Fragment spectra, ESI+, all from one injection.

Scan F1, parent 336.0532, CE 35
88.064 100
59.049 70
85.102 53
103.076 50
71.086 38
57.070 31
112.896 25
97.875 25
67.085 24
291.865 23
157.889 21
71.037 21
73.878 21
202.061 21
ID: Unassigned. tR 3.2 min.

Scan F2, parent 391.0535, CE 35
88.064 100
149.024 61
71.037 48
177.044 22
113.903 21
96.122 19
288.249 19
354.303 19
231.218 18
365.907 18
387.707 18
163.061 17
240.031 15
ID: Candidate ion formulas, none certain: C13H16N2O10P+ (score 0.35, explains 55%). tR 3.2 min.

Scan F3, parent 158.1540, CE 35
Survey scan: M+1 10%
158.155 100 C9H20NO+ (precursor)
58.065 86 C3H8N+
85.065 13 C5H9O+ loss of C4H11N
123.117 9 C9H15+ loss of H2O + NH3
57.070 9 C4H9+
81.070 7 C6H9+ loss of C3H11NO
102.092 5 C5H12NO+ loss of C4H8
67.055 4 C5H7+ loss of C4H13NO
ID: [M+H]+ of C9H19NO, probably 2,2,6,6-Tetramethyl-4-piperidinol, CC1(C)CC(O)CC(C)(C)N1. Confidence 0.76. tR 3.3 min.
Candidates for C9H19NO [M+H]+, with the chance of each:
2,2,6,6-Tetramethyl-4-piperidinol, CC1(C)CC(O)CC(C)(C)N1: 0.76
none of these: 0.24

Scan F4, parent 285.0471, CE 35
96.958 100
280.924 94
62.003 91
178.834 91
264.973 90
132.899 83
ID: Likely inorganic or metal-containing ion. Confidence 0.65. tR 3.1 min.

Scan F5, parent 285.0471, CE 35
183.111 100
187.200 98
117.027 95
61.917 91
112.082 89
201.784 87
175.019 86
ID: Ion formula probably C10H13N4O2S2+. A better scan would help confirm this. Some main peaks are unassigned, so the spectrum may be mixed. tR 2.8 min.

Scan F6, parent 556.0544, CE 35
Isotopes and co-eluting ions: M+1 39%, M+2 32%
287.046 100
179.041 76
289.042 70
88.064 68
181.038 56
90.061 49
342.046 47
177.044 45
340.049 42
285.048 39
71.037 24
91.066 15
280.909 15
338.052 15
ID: Candidate ion formulas, none certain: C17H22N3O14S2+ (score 0.18, explains 75%). tR 3.0 min.

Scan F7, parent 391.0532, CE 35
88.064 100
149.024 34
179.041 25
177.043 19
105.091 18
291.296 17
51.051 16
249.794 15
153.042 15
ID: Candidate ion formulas, none certain: C16H15N4O4S2+ (score 0.39, explains 74%). tR 2.7 min.

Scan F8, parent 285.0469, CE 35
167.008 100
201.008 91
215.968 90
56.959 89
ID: Ion formula probably C10H13N4O2S2+. A better scan would help confirm this. Some main peaks are unassigned, so the spectrum may be mixed. tR 2.7 min.

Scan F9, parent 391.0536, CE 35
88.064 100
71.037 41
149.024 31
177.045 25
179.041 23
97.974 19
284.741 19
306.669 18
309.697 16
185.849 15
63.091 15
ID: Candidate ion formulas, none certain: C16H15N4O4S2+ (score 0.48, explains 64%). tR 2.9 min.

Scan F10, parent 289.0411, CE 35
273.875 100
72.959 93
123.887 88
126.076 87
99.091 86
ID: Likely inorganic or metal-containing ion. Confidence 0.65. tR 3.1 min.

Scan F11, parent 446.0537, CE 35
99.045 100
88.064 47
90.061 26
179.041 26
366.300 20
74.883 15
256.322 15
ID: Candidate ion formulas, none certain: C20H21BrN3O2S+ (score 0.12, explains 56%). tR 3.3 min.

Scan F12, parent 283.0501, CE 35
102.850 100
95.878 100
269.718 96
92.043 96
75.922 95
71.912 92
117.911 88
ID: Likely inorganic or metal-containing ion. Confidence 0.65. tR 2.9 min.

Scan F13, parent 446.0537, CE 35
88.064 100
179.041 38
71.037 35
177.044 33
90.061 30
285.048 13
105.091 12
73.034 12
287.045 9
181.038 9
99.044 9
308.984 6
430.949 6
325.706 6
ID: No annotation. tR 3.2 min.

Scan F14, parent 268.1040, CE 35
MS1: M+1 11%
136.062 100 C5H6N5+
268.106 4 C10H14N5O4+ (precursor)
ID: The ion is C10H14N5O4+. A better scan would help confirm this. Confidence 0.95. tR 2.8 min.
Candidates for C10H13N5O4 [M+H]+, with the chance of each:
Adenosine, Nc1ncnc2c1ncn2C1OC(CO)C(O)C1O: 0.31
2-(hydroxymethyl)-5-(2-imino-1H-purin-9-yl)oxolane-3,4-diol, N=c1nc2c(c[nH]1)ncn2C1OC(CO)C(O)C1O: 0.06
none of these: 0.63

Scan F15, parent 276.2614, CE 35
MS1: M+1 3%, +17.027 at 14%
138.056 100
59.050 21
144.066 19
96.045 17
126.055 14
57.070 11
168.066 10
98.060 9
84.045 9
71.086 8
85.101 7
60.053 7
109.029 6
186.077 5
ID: The ion is C16H35O3+. The selected precursor is its M+1 isotope peak. tR 3.4 min.

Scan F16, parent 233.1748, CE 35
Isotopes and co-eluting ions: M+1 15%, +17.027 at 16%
57.034 100 C3H5O+
59.049 26 C3H7O+
121.021 8
122.887 8
178.149 8
ID: Ion formula probably C12H25O4+. Confidence 0.90. tR 3.0 min.
Candidates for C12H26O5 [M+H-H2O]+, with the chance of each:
Tetrapropylene glycol, CC(O)COC(C)COC(C)COC(C)CO: 0.15
none of these: 0.85

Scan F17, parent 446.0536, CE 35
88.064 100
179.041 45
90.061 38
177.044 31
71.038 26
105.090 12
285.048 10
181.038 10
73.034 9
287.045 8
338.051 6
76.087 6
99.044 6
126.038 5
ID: No confident match or formula. tR 2.8 min.

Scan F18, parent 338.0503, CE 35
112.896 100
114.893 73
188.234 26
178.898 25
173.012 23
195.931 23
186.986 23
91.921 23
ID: Likely inorganic or metal-containing ion. Confidence 0.65. tR 3.3 min.

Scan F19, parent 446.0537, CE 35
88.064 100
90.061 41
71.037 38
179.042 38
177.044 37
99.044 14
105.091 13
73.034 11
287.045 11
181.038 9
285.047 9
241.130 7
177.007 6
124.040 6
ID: Unassigned. tR 3.1 min.

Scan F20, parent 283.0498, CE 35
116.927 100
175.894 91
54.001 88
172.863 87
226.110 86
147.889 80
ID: Likely inorganic or metal-containing ion. Confidence 0.65. tR 2.7 min.

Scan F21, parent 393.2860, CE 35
376.261 100 C21H34N3O3+ loss of NH3
57.070 19 C4H9+
302.187 18
292.204 11 C16H26N3O2+
209.129 10 C11H17N2O2+
275.176 8 C16H23N2O2+
88.064 7
293.187 7 C16H25N2O3+
ID: [M+NH4]+ of C21H33N3O3; a weak lead is CC(C)(C)C(=O)Nc1cc(NC(=O)C(C)(C)C)cc(NC(=O)C(C)(C)C)c1 or something close to it. Confidence 0.51. The spectrum may be mixed. tR 3.1 min.
Candidates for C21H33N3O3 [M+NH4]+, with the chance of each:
CC(C)(C)C(=O)Nc1cc(NC(=O)C(C)(C)C)cc(NC(=O)C(C)(C)C)c1: 0.35
none of these: 0.65

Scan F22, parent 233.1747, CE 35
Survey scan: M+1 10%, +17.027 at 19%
57.034 100 C3H5O+
59.050 42 C3H7O+
191.217 10
184.002 8
147.117 8 C11H15+ loss of CH10O4
84.905 8
ID: Ion formula probably C12H25O4+. Confidence 0.88. tR 3.1 min.
Candidates, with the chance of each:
3-[3-(3-prop-2-enoxypropoxy)propoxy]propan-1-ol, C=CCOCCCOCCCOCCCO as [M+H]+: 0.05
Tetrapropylene glycol, CC(O)COC(C)COC(C)COC(C)CO as [M+H-H2O]+: 0.05
CC=COC(C)COCC(C)OCC(C)O as [M+H]+ (in silico): 0.03
none of these: 0.87

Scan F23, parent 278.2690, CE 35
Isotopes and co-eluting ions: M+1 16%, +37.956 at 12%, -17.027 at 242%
59.050 100 C3H7O+
103.076 69 C5H11O2+
57.070 42 C4H9+
71.086 30 C5H11+
85.102 21 C6H13+
121.086 16 C5H13O3+
219.057 4
149.023 4
201.047 4
ID: [M+NH4]+ of C15H32O3; a weak lead is 1-[2-(2-methoxyethoxy)ethoxy]decane, CCCCCCCCCCOCCOCCOC or something close to it. Confidence 0.52. tR 3.3 min.
Candidates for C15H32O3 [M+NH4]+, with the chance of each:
1-[2-(2-methoxyethoxy)ethoxy]decane, CCCCCCCCCCOCCOCCOC: 0.52
2-(1-decoxypropan-2-yloxy)ethanol, CCCCCCCCCCOCC(C)OCCO: 0.04
none of these: 0.44

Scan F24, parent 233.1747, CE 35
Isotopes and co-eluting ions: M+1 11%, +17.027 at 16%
57.034 100 C3H5O+
59.050 36 C3H7O+
150.000 12
149.982 12
149.973 9
139.016 9
150.009 8
141.024 7
218.765 7
ID: The ion is C12H25O4+. A better scan would help confirm this. Confidence 0.96. tR 2.8 min.
Candidates, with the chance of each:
CC=COC(C)COCC(C)OCC(C)O as [M+H]+ (in silico): 0.07
Tetrapropylene glycol, CC(O)COC(C)COC(C)COC(C)CO as [M+H-H2O]+: 0.04
CC=COCC(C)OCC(C)OCC(C)O as [M+H]+: 0.04
none of these: 0.85

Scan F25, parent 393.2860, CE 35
376.261 100 C21H34N3O3+ loss of NH3
274.238 7 C15H32NO3+
253.836 7
155.181 6 C11H23+
57.070 6 C4H9+
178.848 6
375.717 5
192.961 5
226.094 5
65.990 5
ID: Ion formula probably C21H37N4O3+. Confidence 0.70. The spectrum may be mixed. tR 3.3 min.

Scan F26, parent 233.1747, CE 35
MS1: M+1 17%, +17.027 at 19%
57.034 100 C3H5O+
59.050 39 C3H7O+
129.034 9
182.221 7
92.926 7
93.036 7
ID: Ion formula probably C12H25O4+. Confidence 0.78. tR 3.2 min.
Candidates, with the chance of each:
Tetrapropylene glycol, CC(O)COC(C)COC(C)COC(C)CO as [M+H-H2O]+: 0.11
3-[3-(3-prop-2-enoxypropoxy)propoxy]propan-1-ol, C=CCOCCCOCCCOCCCO as [M+H]+: 0.05
none of these: 0.84

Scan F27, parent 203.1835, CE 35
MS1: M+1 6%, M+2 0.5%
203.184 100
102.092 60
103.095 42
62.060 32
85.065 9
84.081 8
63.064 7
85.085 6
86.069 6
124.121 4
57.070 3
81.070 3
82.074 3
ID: The ion is C11H24NO2+. The selected precursor is its M+1 isotope peak. Confidence 0.98. tR 2.7 min.

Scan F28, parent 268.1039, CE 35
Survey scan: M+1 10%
136.062 100 C5H6N5+
268.105 5 C10H14N5O4+ (precursor)
ID: The ion is C10H14N5O4+. A better scan would help confirm this. Confidence 0.95. tR 2.8 min.
Candidates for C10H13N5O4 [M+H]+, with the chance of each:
Adenosine, Nc1ncnc2c1ncn2C1OC(CO)C(O)C1O: 0.31
2-(hydroxymethyl)-5-(2-imino-1H-purin-9-yl)oxolane-3,4-diol, N=c1nc2c(c[nH]1)ncn2C1OC(CO)C(O)C1O: 0.06
none of these: 0.63

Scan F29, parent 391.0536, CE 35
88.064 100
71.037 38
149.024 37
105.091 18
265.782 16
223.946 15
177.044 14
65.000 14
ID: Candidate ion formulas, none certain: C16H15N4O4S2+ (score 0.56, explains 82%). If right, neutral C16H14N4O4S2, [M+H]+. Assuming C16H15N4O4S2+: assigned ions: 177.044 C4H9N4O2S+, 149.024 C8H5O3+. tR 2.7 min.

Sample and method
Organism: Vibrio cholerae
Acquired on: Thermo Fusion Orbitrap
Strain: N16961 background
Material: bacterial cells
Method: hilic pos
Sample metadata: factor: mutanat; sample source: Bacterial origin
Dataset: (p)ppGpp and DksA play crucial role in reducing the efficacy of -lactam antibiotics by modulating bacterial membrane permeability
